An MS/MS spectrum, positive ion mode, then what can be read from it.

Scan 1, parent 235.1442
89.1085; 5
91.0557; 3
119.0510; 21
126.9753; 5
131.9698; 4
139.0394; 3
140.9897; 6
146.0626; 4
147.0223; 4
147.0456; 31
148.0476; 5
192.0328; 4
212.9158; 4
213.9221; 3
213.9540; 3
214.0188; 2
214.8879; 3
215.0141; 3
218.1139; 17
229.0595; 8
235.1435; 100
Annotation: Composition C13H19N2O2+; not identified further. It comes off at 85 s.

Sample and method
Organism: Citrus sinensis
MS platform: maXis 4G
Preparation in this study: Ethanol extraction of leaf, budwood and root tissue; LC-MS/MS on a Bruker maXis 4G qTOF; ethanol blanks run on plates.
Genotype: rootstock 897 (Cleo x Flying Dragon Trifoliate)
Strain: Ruby Red scion
Setting: orchard grove
Material: Budwood
Disease rating: 4
Extract: ethanol
Health: Sick
Data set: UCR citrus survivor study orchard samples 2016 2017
